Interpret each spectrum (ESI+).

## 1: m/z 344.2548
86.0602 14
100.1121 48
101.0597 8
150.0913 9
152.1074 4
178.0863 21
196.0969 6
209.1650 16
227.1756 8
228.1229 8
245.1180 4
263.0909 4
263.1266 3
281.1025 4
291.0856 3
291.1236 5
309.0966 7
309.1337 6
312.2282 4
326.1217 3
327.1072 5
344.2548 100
By mass alone: 152.1074 C9H14NO+, 150.0913 C9H12NO+, 101.0597 C5H9O2+, 100.1121 C6H14N+, 86.0602 C4H8NO+. Elutes at 3.2 min.

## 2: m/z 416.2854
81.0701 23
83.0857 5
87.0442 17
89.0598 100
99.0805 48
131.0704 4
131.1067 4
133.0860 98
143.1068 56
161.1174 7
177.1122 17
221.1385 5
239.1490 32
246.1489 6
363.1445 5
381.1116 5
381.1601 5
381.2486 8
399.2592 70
By mass alone: 161.1174 C8H17O3+, 143.1068 C8H15O2+, 133.0860 C6H13O3+, 99.0805 C6H11O+, 89.0598 C4H9O2+, 87.0442 C4H7O2+, 83.0857 C6H11+, 81.0701 C6H9+. Possible markers: 133.0860 (polyethylene glycol unit), 89.0598 (polyethylene glycol unit). Elutes at 4.6 min.

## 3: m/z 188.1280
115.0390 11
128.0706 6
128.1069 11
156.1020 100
By mass alone: 156.1020 C8H14NO2+, 128.1069 C7H14NO+, 128.0706 C6H10NO2+, 115.0390 C5H7O3+. Elutes at 4.6 min.

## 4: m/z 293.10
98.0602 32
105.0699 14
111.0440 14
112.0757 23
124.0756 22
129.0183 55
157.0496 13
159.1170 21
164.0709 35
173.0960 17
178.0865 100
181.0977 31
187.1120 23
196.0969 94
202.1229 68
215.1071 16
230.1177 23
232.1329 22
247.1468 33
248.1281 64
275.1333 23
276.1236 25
By mass alone: 157.0496 C7H9O4+, 129.0183 C5H5O4+, 124.0756 C7H10NO+, 112.0757 C6H10NO+, 111.0440 C6H7O2+, 105.0699 C8H9+, 98.0602 C5H8NO+. Elutes at 4.7 min.

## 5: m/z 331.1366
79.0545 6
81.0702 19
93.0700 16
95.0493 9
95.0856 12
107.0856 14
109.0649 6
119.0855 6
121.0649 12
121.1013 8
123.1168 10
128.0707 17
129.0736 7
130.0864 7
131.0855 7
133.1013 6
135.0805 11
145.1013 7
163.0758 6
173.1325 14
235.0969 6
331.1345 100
By mass alone: 173.1325 C13H17+, 145.1013 C11H13+, 135.0805 C9H11O+, 133.1013 C10H13+, 131.0855 C10H11+, 130.0864 C6H12NO2+, 128.0707 C6H10NO2+, 123.1168 C9H15+, 121.1013 C9H13+, 121.0649 C8H9O+, 119.0855 C9H11+, 109.0649 C7H9O+, 107.0856 C8H11+, 95.0856 C7H11+, 95.0493 C6H7O+, 93.0700 C7H9+, 81.0702 C6H9+, 79.0545 C6H7+. Elutes at 4.9 min.

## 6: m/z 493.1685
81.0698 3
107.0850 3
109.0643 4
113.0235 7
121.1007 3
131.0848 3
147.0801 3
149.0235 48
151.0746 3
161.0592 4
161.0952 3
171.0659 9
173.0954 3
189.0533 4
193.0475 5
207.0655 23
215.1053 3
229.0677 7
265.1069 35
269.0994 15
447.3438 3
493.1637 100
By mass alone: 171.0659 C8H11O4+, 113.0235 C5H5O3+, 81.0698 C6H9+. Elutes at 7.2 min.

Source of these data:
Source given for the study: environmental samples
Acquired on: Q Exactive
Preparation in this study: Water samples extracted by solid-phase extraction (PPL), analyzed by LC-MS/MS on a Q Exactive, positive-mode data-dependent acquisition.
Setting: coral reef, Moorea
Material: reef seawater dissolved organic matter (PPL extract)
Extract: solid-phase extraction (PPL)
Project: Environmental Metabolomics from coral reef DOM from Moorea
Keywords: DOM, Coral Reef, Moorea, Diossolved Organic Matter, Environmental Metabolomics
